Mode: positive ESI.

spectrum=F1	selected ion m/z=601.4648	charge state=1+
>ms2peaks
* 163.0726 = 26%
* 177.0882 = 34%
* 179.1039 = 64%
* 193.1194 = 19%
* 195.1349 = 14% = C10H20NaO2+
* 247.1070 = 2%
* 251.1615 = 100%
* 267.1923 = 42% = C14H28NaO3+
* 323.2188 = 6%
* 339.2506 = 4% = C18H36NaO4+
* 387.3155 = 2%
* 411.3074 = 32% = C22H44NaO5+
* 545.9258 = 2%
Assignment: Ion formula probably C32H66NaO8+. Another ion of the same compound would help confirm this. Observed at 547 s.

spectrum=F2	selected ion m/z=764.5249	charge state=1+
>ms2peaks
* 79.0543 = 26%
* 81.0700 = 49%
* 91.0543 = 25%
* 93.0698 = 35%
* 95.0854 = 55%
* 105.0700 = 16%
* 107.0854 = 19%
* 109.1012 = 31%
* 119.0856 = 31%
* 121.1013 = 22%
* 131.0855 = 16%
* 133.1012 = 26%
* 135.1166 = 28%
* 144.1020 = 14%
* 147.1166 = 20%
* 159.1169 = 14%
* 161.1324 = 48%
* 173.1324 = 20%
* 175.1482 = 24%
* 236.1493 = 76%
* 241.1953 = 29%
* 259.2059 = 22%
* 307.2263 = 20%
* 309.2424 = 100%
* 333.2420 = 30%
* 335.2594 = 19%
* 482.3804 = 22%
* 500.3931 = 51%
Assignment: Fragments with one fitting formula: 173.1324 C13H17+, 161.1324 C12H17+, 159.1169 C12H15+, 147.1166 C11H15+, 144.1020 C7H14NO2+, 135.1166 C10H15+, 133.1012 C10H13+, 131.0855 C10H11+, 121.1013 C9H13+, 119.0856 C9H11+, 109.1012 C8H13+, 107.0854 C8H11+, 105.0700 C8H9+, 95.0854 C7H11+, 93.0698 C7H9+, 91.0543 C7H7+, 81.0700 C6H9+, 79.0543 C6H7+. Possible markers: 91.0543 (benzyl or tropylium). Observed at 549 s.

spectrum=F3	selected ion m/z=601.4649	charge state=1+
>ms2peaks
* 163.0726 = 31%
* 164.8112 = 4%
* 177.0882 = 64%
* 179.1039 = 100%
* 191.8371 = 3%
* 193.1197 = 72%
* 195.1353 = 17% = C10H20NaO2+
* 209.1503 = 4% = C11H22NaO2+
* 237.1431 = 4%
* 251.1615 = 87%
* 265.1767 = 6%
* 267.1929 = 49% = C14H28NaO3+
* 311.2257 = 3%
* 323.2188 = 10%
* 339.2518 = 6% = C18H36NaO4+
* 378.6555 = 4%
* 411.3074 = 36% = C22H44NaO5+
* 491.7677 = 4%
Assignment: [M+Na]+ of C32H66O8; a weak lead is CCCCCCCCCCCCCCCCCCOCCOCCOCCOCCOCCOCCOCCO or something close to it. Another ion of the same compound would help confirm this. Observed at 553 s.

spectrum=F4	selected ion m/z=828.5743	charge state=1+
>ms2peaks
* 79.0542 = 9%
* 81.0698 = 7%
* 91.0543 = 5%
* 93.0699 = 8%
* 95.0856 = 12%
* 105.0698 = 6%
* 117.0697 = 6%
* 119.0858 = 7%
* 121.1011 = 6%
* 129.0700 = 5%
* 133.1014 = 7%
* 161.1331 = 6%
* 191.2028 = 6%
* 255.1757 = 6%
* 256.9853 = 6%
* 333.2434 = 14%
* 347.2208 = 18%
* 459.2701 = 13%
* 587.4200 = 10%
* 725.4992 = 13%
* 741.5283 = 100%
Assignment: Fragments with one fitting formula: 161.1331 C12H17+, 133.1014 C10H13+, 129.0700 C10H9+, 121.1011 C9H13+, 119.0858 C9H11+, 117.0697 C9H9+, 105.0698 C8H9+, 95.0856 C7H11+, 93.0699 C7H9+, 91.0543 C7H7+, 81.0698 C6H9+, 79.0542 C6H7+. Observed at 554 s.

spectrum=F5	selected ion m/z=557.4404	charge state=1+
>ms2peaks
* 75.0101 = 2%
* 96.0557 = 4%
* 163.0725 = 35%
* 177.0883 = 74%
* 179.1039 = 76%
* 193.1196 = 46%
* 195.1356 = 11% = C10H20NaO2+
* 251.1615 = 100%
* 265.1754 = 3%
* 267.1924 = 43% = C14H28NaO3+
* 296.2257 = 2%
* 309.2020 = 5%
* 323.2188 = 11%
* 337.2354 = 5%
* 366.3721 = 2%
* 411.3078 = 70% = C22H44NaO5+
* 477.8548 = 2%
* 542.1948 = 2%
Assignment: Likely formula C30H62O7 ([M+Na]+, ion C30H62NaO7+). Another ion of the same compound would help confirm this. Observed at 559 s.

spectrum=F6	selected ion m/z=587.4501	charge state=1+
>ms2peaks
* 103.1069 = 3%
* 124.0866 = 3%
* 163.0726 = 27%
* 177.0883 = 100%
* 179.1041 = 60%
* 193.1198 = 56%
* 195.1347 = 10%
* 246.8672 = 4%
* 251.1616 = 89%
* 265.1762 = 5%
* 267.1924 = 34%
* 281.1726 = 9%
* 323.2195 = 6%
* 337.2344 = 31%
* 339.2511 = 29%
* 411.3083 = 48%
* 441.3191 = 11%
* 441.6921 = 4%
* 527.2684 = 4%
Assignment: Unassigned. Observed at 561 s.

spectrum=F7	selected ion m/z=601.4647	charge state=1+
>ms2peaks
* 96.0554 = 2%
* 163.0723 = 18%
* 177.0881 = 61%
* 179.1038 = 35%
* 193.1195 = 100%
* 209.1509 = 4%
* 237.1456 = 5%
* 265.1770 = 4%
* 281.1721 = 3%
* 309.2032 = 5%
* 323.2202 = 6%
* 339.2493 = 9% = C18H36NaO4+
* 422.2547 = 2%
* 455.3340 = 3%
* 587.9808 = 2%
Assignment: Ion formula probably C32H66NaO8+. Another ion of the same compound would help confirm this. Observed at 561 s.

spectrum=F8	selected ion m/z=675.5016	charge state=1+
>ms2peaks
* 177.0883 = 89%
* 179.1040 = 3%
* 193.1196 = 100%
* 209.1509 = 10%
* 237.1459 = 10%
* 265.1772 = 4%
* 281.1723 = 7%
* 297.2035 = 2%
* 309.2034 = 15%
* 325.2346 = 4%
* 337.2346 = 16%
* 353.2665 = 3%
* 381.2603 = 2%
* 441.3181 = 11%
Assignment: No annotation. Observed at 567 s.

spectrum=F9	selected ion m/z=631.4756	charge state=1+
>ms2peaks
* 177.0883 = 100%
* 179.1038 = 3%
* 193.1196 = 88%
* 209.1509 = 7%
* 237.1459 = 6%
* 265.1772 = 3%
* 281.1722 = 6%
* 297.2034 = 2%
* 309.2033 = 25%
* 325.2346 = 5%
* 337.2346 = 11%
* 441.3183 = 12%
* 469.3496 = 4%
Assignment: Unknown. Observed at 570 s.

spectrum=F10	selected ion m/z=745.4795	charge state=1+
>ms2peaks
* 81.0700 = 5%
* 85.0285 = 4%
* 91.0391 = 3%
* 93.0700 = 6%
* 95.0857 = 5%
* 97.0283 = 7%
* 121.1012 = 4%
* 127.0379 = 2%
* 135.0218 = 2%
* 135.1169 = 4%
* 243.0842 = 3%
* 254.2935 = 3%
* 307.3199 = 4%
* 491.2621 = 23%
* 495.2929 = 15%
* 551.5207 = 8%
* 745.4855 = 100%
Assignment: Fragments with one fitting formula: 135.1169 C10H15+, 121.1012 C9H13+, 95.0857 C7H11+, 93.0700 C7H9+, 91.0391 C3H7O3+, 85.0285 C4H5O2+, 81.0700 C6H9+. Observed at 572 s.

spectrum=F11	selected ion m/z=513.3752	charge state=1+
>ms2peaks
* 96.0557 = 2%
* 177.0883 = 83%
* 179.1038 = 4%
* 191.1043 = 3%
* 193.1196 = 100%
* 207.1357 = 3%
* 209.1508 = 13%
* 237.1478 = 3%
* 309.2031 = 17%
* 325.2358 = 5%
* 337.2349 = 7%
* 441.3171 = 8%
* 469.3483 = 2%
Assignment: Tentative formulas, best first: C27H54NaO7+, score 0.26. Observed at 573 s.

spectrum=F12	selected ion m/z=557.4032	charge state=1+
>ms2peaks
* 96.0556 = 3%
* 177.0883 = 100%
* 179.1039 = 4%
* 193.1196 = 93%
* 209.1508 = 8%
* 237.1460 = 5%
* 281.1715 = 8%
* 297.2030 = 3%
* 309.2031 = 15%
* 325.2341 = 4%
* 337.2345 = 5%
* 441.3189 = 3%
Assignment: Tentative formulas, best first: C29H58NaO8+, score 0.44. Observed at 573 s.

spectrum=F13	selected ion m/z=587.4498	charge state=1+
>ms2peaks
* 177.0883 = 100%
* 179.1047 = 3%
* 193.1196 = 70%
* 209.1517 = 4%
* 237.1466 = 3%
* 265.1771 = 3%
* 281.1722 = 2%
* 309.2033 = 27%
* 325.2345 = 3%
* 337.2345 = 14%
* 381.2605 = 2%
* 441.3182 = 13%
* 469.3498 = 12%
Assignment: Unassigned. Observed at 577 s.

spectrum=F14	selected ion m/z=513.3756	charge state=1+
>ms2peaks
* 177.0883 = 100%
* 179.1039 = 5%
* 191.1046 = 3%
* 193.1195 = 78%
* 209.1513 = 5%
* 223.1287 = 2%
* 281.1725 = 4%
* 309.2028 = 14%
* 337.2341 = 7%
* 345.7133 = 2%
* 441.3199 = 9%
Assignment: Tentative formulas, best first: C27H54NaO7+, score 0.40. Observed at 579 s.

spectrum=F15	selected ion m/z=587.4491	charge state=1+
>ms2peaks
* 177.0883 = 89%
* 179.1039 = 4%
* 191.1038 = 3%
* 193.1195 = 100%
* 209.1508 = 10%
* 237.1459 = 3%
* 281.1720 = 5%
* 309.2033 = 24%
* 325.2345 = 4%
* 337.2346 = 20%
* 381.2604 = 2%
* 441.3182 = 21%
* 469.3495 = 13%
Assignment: No confident match or formula. Observed at 588 s.

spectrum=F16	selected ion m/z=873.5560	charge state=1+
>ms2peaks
* 91.8637 = 3%
* 104.1071 = 20% = C5H14NO+
* 105.1102 = 3%
* 132.1019 = 3%
* 304.0024 = 2%
* 354.9542 = 2%
* 425.8676 = 2%
* 435.2156 = 3%
* 461.1972 = 8%
* 462.2068 = 4%
* 462.9548 = 3%
* 463.2136 = 3%
* 487.1820 = 3%
* 534.2567 = 7%
* 535.2330 = 100% = C32H31N4O4+
* 567.2618 = 4%
* 593.2613 = 2%
* 594.2529 = 20%
* 595.2549 = 85% = C34H35N4O6+
* 605.4272 = 3%
* 873.5643 = 41%
Assignment: Likely formula C54H72N4O6 ([M+H]+, ion C54H73N4O6+). Observed at 590 s.
Structure candidates for C54H72N4O6 [M+H]+, most likely first: CCC1=C(C)c2cc3[nH]c(cc4nc(c5c6[nH]c(cc1n2)c(C)c6C(=O)C5C(=O)OC)C(CCC(=O)OCC=C(C)CCCC(C)CCCC(C)CCCC(C)C)C4C)c(C)c3C=O (0.30) | C=CC1=C(C)C2=NC1=CC1=NC(=CC3=C(C)C4=C(O)C(O)(C(=O)OC)C(=C5NC(=C2)CC5CCC(=O)OCC=C(C)CCCC(C)CCCC(C)CCCC(C)C)C4=N3)C(CC)=C1C (0.05) | not listed (0.65)

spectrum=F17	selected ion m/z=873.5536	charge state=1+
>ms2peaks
* 104.1070 = 8% = C5H14NO+
* 461.1984 = 5%
* 462.2055 = 5% = C31H28NO3+
* 463.2119 = 3%
* 475.2073 = 2%
* 533.2518 = 2%
* 534.2548 = 5%
* 535.2334 = 100% = C32H31N4O4+
* 562.2233 = 2%
* 567.2637 = 4%
* 593.2737 = 3%
* 594.2520 = 13%
* 595.2549 = 71% = C34H35N4O6+
* 873.5545 = 28% = C54H73N4O6+ (precursor)
Assignment: Likely formula C54H72N4O6 ([M+H]+, ion C54H73N4O6+). Likely class: Tetrapyrroles and derivatives. Observed at 592 s.
Structure candidates for C54H72N4O6 [M+H]+, most likely first: CCC1=C(C)c2cc3[nH]c(cc4nc(c5c6[nH]c(cc1n2)c(C)c6C(=O)C5C(=O)OC)C(CCC(=O)OCC=C(C)CCCC(C)CCCC(C)CCCC(C)C)C4C)c(C)c3C=O (0.30) | C=CC1=C(C)C2=NC1=CC1=NC(=CC3=C(C)C4=C(O)C(O)(C(=O)OC)C(=C5NC(=C2)CC5CCC(=O)OCC=C(C)CCCC(C)CCCC(C)CCCC(C)C)C4=N3)C(CC)=C1C (0.05) | not listed (0.65)

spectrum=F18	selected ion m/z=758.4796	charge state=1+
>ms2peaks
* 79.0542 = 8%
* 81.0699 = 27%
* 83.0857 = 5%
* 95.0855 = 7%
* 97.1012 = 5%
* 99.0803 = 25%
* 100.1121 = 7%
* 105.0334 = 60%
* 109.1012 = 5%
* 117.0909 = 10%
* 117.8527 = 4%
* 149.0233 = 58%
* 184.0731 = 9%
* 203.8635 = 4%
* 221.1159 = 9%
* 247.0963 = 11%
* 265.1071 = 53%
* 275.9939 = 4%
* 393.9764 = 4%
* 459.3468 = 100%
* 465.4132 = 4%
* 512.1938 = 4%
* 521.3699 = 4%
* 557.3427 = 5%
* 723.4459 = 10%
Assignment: Fragments with one fitting formula: 109.1012 C8H13+, 100.1121 C6H14N+, 95.0855 C7H11+, 83.0857 C6H11+, 81.0699 C6H9+, 79.0542 C6H7+. Observed at 593 s.

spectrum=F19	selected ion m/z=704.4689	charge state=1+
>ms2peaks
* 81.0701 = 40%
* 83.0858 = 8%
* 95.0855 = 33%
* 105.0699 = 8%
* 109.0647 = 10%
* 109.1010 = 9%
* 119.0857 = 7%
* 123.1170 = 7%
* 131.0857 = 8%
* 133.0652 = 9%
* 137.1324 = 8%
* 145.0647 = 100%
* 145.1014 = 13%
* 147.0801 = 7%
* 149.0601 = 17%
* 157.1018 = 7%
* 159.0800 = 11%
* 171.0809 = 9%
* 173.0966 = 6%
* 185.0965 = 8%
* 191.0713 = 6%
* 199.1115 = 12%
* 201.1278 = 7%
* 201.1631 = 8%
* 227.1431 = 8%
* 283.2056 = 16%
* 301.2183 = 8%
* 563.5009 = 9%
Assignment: Fragments with one fitting formula: 157.1018 C12H13+, 145.1014 C11H13+, 137.1324 C10H17+, 131.0857 C10H11+, 123.1170 C9H15+, 119.0857 C9H11+, 109.1010 C8H13+, 105.0699 C8H9+, 95.0855 C7H11+, 83.0858 C6H11+, 81.0701 C6H9+. Tentative formulas, best first: C47H62NO4+, score 0.26. Observed at 594 s.

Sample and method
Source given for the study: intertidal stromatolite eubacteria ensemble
Instrument: Q Exactive
Preparation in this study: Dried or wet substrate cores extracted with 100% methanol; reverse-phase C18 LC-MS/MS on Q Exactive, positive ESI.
This injection: method: C18 reverse phase, positive ESI, Q Exactive; extract: methanol (100%); core depth: top; material: stromatolite substrate core
Study: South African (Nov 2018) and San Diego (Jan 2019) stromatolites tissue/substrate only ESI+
